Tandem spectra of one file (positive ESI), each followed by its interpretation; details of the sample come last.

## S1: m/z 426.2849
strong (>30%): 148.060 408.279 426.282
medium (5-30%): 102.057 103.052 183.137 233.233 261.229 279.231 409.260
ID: Ion formula probably C23H40NO6+. This scan alone may not settle the call. Retention 333 s.

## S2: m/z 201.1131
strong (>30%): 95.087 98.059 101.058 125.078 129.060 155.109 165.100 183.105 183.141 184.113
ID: The ion is C10H17O4+. This scan alone may not settle the call. Retention 204 s.

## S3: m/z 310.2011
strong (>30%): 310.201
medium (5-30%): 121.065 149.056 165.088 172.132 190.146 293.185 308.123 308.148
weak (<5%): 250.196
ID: Ion formula probably C17H28NO4+. Retention 181 s.

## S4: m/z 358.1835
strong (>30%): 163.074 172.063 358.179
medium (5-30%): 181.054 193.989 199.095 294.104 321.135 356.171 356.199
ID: Ion formula probably C17H28NO7+. This scan alone may not settle the call. Retention 150 s.

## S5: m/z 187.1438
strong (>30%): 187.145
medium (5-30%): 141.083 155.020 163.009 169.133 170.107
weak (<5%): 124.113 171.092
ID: Ion formula probably C9H19N2O2+. (p = 0.65). Retention 109 s.
Assigned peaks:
  187.145 = C9H19N2O2+ (precursor)
  169.133 = C9H17N2O+ loss of H2O
  124.113 = C8H14N+ loss of CH5NO2

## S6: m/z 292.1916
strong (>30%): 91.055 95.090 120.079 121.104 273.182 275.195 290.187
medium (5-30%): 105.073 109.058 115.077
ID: Unknown. Retention 312 s.

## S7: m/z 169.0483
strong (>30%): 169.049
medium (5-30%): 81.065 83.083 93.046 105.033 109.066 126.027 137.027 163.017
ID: Ion formula probably C8H9O4+. This scan alone may not settle the call. Retention 63 s.

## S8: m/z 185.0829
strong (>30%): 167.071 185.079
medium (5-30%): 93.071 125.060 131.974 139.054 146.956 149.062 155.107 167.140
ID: Losses from the precursor: 2 H2O to 149.062. Low-mass fragments fit 93.071 C7H9+. Retention 73 s.

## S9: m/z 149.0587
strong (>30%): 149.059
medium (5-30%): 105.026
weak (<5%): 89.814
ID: Ion formula probably C9H9O2+. May be an in-source fragment. Retention 358 s.

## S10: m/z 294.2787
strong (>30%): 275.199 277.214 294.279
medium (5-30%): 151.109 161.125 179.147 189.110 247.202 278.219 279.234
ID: No annotation. Retention 355 s.

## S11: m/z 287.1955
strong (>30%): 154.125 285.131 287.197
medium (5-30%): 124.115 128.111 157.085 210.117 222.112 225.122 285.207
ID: Unassigned. Retention 166 s.

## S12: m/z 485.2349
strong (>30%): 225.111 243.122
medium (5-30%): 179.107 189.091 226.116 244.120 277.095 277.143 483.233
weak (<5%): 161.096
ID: Ion formula probably C24H37O10+. This ion alone may not settle the call. (p = 0.82). Retention 211 s.
Assigned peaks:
  277.143 = C16H21O4+
  277.095 = C11H17O8+
  243.122 = C12H19O5+
  225.111 = C12H17O4+
  189.091 = C12H13O2+
  179.107 = C11H15O2+
  161.096 = C11H13O+

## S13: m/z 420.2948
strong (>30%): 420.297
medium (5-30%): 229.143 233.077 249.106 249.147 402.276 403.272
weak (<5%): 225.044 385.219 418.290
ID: Losses from the precursor: NH3 to 403.272. Retention 208 s.

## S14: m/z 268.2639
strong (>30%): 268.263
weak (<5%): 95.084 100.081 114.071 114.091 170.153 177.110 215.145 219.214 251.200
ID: Ion formula probably C17H34NO+. This scan alone may not settle the call. Retention 408 s.

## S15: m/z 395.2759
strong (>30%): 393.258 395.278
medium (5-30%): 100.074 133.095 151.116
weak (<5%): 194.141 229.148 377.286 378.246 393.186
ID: Ranked ion formulas (unconfirmed): C18H39N2O7+ (44% of fragment height). Retention 353 s.

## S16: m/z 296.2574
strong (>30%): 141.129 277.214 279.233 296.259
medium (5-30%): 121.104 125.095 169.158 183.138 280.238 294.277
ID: Ion formula probably C18H34NO2+. (p = 0.83). Retention 352 s.
Assigned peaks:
  296.259 = C18H34NO2+ (precursor)
  279.233 = C18H31O2+ loss of NH3
  183.138 = C11H19O2+ loss of C7H15N
  169.158 = C11H21O+ loss of C7H13NO
  141.129 = C9H17O+ loss of C9H17NO
  125.095 = C8H13O+ loss of C10H21NO

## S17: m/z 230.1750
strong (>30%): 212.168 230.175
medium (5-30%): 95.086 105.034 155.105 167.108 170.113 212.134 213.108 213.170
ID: Ion C12H24NO3+, likely [M+H]+ of C12H23NO3; structure open. Retention 204 s.

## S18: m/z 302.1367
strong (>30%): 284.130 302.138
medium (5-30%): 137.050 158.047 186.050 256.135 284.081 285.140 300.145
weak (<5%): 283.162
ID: Ion formula probably C17H20NO4+. Retention 131 s.

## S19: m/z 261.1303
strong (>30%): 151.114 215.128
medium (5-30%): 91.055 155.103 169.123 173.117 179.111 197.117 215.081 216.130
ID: Ion formula probably C12H21O6+. (p = 0.55). Retention 215 s.
Assigned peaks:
  215.128 = C11H19O4+ loss of CH2O2
  197.117 = C11H17O3+ loss of CH2O2 + H2O
  173.117 = C9H17O3+ loss of C3H4O3
  169.123 = C10H17O2+ loss of C2H4O4
  151.114 = C10H15O+ loss of C2H6O5
  91.055 = C7H7+ loss of C5H14O6

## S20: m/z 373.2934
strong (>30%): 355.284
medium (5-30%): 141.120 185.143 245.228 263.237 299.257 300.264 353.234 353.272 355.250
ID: Ion formula probably C21H41O5+. (p = 0.54). Retention 378 s.
Assigned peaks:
  355.284 = C21H39O4+ loss of H2O
  299.257 = C18H35O3+ loss of C3H6O2
  263.237 = C18H31O+ loss of C3H10O4
  245.228 = C18H29+ loss of C3H12O5

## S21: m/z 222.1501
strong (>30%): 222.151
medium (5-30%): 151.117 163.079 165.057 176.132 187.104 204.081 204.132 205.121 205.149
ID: Ion formula probably C13H20NO2+. This scan alone may not settle the call. Retention 149 s.

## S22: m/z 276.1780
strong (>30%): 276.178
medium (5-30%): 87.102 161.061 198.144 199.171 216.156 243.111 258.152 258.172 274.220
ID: Ion formula probably C13H26NO5+. This scan alone may not settle the call. Retention 146 s.

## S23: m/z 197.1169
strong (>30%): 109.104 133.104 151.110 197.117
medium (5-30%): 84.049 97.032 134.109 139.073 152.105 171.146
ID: Ion formula probably C11H17O3+. Much of the strong signal is not assigned to this ion. Retention 227 s.

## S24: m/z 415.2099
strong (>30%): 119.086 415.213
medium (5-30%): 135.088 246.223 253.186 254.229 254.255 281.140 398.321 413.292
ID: Ion C24H31O6+, likely [M+H]+ of C24H30O6; structure open. This scan alone may not settle the call. (p = 0.74). Retention 312 s.
Assigned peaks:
  415.213 = C24H31O6+ (precursor)
  281.140 = C15H21O5+ loss of C9H10O
  119.086 = C9H11+

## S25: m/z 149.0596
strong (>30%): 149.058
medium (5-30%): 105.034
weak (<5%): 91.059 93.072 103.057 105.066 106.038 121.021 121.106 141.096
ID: Tentatively Cinnamic acid, O=C(O)C=Cc1ccccc1 (C9H8O2, [M+H]+). (p = 0.56). Retention 199 s.
Candidates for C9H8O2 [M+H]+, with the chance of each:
  Cinnamic acid, O=C(O)C=Cc1ccccc1, p=0.56
  Vinyl benzoate, C=COC(=O)c1ccccc1, p=0.10
  other, p=0.34
Assigned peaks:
  149.058 = C9H9O2+ (precursor)
  105.034 = C7H5O+ loss of C2H4O

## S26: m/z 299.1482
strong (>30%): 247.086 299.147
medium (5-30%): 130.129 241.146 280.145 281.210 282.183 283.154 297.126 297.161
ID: No confident match or formula. Retention 201 s.

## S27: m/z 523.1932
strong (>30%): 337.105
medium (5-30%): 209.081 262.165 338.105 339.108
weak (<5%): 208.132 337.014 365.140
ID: Ranked ion formulas (unconfirmed): C21H35N2O11S+ (93% of fragment height). Retention 135 s.

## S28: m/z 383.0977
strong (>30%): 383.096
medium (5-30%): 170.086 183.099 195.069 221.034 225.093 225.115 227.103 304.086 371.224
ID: No confident match or formula. Retention 100 s.

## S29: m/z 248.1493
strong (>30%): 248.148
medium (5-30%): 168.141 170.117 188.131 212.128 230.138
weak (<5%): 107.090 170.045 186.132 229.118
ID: Ion formula probably C11H22NO5+. Retention 98 s.

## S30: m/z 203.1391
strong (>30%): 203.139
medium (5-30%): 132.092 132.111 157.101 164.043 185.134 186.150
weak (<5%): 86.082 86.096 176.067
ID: The ion is C9H19N2O3+. This scan alone may not settle the call. Retention 49 s.

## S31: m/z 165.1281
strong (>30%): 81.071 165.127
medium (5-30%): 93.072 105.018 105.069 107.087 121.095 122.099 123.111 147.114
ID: Ion formula probably C11H17O+. This scan alone may not settle the call. Retention 224 s.

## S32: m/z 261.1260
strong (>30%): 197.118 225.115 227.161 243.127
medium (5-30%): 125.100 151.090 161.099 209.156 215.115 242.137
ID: Unassigned. Retention 177 s.

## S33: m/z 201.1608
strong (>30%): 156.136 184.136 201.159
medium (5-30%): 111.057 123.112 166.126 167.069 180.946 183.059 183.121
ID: Losses from the precursor: NH3 to 184.136. Retention 123 s.

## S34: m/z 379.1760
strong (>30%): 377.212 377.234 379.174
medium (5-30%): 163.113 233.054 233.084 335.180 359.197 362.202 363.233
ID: Not annotated. Retention 269 s.

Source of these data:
Species: Homo sapiens
MS platform: maXis
Preparation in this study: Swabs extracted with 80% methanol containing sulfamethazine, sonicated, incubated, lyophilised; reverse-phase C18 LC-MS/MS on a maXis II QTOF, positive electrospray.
Material: skin swab
Extract: 80% methanol
Clinical group: deceased
Treatment: decomposition of donor body outdoors
Method: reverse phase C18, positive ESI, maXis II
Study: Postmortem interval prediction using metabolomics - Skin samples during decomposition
